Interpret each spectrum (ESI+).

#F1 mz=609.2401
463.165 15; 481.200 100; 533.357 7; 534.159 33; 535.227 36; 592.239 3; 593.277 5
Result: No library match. Formula candidates: C33H35F2N2O7+ (79% of fragment height); C37H38O6P+ (79% of fragment height). The first would be C33H34F2N2O7 as [M+H]+. Retention 65.1 min. CE 35.

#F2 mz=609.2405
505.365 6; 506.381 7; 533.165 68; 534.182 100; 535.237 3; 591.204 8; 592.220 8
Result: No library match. Formula candidates: C34H36F3N2O3S+ (75% of fragment height). Retention 66.2 min. CE 35.

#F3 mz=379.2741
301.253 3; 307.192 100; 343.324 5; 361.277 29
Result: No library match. Formula candidates: C25H35N2O+ (54% of fragment height). The first would be C25H34N2O as [M+H]+. Retention 57.1 min. CE 35.

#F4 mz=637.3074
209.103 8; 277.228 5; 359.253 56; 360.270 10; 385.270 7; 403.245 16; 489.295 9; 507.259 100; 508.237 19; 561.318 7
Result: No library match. Formula candidates: C30H45N4O11+ (81% of fragment height). Retention 67.0 min. CE 35.

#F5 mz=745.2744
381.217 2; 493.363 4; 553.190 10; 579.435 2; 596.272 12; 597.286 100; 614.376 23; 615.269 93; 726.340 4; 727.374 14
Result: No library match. Formula candidates: C35H45N4O12S+ (65% of fragment height). Retention 63.5 min. CE 35.

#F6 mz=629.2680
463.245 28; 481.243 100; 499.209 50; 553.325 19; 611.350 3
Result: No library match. Formula candidates: C37H42FN2O2S2+ (95% of fragment height). Retention 61.7 min. CE 35.

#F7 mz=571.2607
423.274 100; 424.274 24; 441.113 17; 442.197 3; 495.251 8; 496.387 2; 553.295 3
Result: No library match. Formula candidates: C27H44N2O7PS+ (90% of fragment height). Retention 64.8 min. CE 35.

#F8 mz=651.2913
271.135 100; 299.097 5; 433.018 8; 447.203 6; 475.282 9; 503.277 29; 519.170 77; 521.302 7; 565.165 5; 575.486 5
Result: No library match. Formula candidates: C35H43N2O10+ (73% of fragment height). The spectrum may be mixed. Retention 67.2 min. CE 35.

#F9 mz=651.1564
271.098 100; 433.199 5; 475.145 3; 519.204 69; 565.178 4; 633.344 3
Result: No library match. Formula candidates: C21H37N2O17P2+ (87% of fragment height). Retention 65.2 min. CE 35.

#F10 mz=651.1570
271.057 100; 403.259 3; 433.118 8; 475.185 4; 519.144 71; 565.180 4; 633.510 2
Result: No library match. Formula: undetermined. Retention 59.7 min. CE 35.

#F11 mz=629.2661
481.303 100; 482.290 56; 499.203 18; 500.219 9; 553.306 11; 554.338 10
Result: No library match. Formula candidates: C34H40F3N2O4S+ (82% of fragment height). Retention 60.7 min. CE 35.

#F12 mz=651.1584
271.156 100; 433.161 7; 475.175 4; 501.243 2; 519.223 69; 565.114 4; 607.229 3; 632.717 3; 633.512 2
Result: Ion formula probably C29H31O17+. A better scan would help confirm this. Retention 62.3 min. CE 35.

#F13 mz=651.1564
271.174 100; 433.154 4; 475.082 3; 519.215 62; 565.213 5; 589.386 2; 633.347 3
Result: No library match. Formula candidates: C21H37N2O17P2+ (68% of fragment height). Retention 66.1 min. CE 35.

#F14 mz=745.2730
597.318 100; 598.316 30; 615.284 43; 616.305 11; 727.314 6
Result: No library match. Formula candidates: C38H46KN2O11+ (87% of fragment height). Retention 63.1 min. CE 35.

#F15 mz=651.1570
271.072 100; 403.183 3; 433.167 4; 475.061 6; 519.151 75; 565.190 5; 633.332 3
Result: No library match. Formula candidates: C37H26F3N2O4S+ (81% of fragment height). Retention 65.1 min. CE 35.

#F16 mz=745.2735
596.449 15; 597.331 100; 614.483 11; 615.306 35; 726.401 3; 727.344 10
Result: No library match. Formula candidates: C38H46KN2O11+ (56% of fragment height). Retention 63.1 min. CE 35.

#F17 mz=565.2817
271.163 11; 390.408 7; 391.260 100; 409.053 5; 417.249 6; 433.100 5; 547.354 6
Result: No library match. Formula candidates: C24H46N4O7PS+ (63% of fragment height). Retention 58.4 min. CE 35.

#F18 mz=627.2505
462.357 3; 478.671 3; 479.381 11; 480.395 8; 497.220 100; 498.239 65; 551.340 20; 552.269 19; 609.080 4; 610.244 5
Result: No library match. Formula candidates: C37H37F2N2O3S+ (61% of fragment height). Retention 66.4 min. CE 35.

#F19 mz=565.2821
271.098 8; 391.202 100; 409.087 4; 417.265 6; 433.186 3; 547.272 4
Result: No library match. Formula: undetermined. Retention 58.3 min. CE 35.

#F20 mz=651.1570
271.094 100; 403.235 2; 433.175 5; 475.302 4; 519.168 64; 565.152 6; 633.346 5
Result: Ion formula C29H31O17+; adduct and structure open. A better scan would help confirm this. Retention 57.9 min. CE 35.

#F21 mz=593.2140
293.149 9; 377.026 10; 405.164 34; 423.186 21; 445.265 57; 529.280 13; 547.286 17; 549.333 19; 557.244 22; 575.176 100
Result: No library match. Formula candidates: C32H34FN2O6S+ (56% of fragment height). The first would be C32H33FN2O6S as [M+H]+. If C32H34FN2O6S+: peaks explained: 445.265 C29H34FN2O+, 377.026 C21H10FO4S+. Retention 67.7 min. CE 35.

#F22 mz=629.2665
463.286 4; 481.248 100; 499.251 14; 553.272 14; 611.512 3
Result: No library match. Formula candidates: C34H40F3N2O4S+ (88% of fragment height). Retention 60.8 min. CE 35.

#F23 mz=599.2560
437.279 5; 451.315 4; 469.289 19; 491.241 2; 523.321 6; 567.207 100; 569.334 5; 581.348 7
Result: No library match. Formula candidates: C27H43N4O7S2+ (68% of fragment height). Retention 63.0 min. CE 35.

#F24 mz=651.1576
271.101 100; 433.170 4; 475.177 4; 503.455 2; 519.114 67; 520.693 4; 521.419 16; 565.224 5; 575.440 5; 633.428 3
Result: Ion formula C29H31O17+; adduct and structure open. A better scan would help confirm this. Retention 57.5 min. CE 35.

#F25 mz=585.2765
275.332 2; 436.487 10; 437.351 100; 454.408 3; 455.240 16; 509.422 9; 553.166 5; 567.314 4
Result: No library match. Formula candidates: C27H45N4O6S2+ (45% of fragment height). Retention 63.3 min. CE 35.

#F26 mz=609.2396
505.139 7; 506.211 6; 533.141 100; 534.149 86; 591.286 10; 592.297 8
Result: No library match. Formula candidates: C33H35F2N2O7+ (44% of fragment height). The first would be C33H34F2N2O7 as [M+H]+. Retention 66.2 min. CE 35.

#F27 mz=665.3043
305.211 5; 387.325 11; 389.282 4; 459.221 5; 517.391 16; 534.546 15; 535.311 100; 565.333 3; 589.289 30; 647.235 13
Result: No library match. Formula candidates: C29H50N2O13P+ (70% of fragment height). Retention 60.2 min. CE 35.

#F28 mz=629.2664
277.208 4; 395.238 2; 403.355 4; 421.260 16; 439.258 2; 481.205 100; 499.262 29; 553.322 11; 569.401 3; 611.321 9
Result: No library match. Formula candidates: C37H42FN2O2S2+ (80% of fragment height). Retention 60.4 min. CE 35.

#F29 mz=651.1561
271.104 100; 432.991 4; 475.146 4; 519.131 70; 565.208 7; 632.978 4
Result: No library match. Formula candidates: C21H37N2O17P2+ (84% of fragment height). The first would be C21H36N2O17P2 as [M+H]+. Retention 65.6 min. CE 35.

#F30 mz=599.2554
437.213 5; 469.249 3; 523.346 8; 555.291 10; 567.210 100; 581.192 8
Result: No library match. Formula candidates: C27H45N4O5P2S+ (62% of fragment height). Retention 64.0 min. CE 35.

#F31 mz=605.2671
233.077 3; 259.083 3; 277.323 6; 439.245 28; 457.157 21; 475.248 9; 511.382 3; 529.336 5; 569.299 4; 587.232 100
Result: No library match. Formula candidates: C25H41N4O13+ (73% of fragment height). The first would be C25H40N4O13 as [M+H]+. If C25H41N4O13+: fragments: 457.157 C18H25N4O10+, 439.245 C22H35N2O7+. Retention 57.9 min. CE 35.

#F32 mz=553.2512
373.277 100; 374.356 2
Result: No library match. Formula candidates: C28H38N2NaO8+ (67% of fragment height). Retention 59.0 min. CE 35.

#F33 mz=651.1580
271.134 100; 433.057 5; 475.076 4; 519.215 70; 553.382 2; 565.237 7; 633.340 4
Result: Ion formula C29H31O17+; adduct and structure open. A better scan would help confirm this. Retention 62.4 min. CE 35.

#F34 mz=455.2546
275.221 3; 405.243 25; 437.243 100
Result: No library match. Formula candidates: C26H35N2O5+ (70% of fragment height). Mass differences fit H2O to 437.243. Retention 61.0 min. CE 35.

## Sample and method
Listed for the study as a whole: Petroselinum crispum, blank sample
Mass spectrometer: LTQ-FT (Thermo Fisher Scientific)
This injection: treatment: cultivation shelf grown, 15N labeled; tissue: root; organism: Petroselinum crispum; cultivar: Paramount
Study: LC-MS analysis of parsley
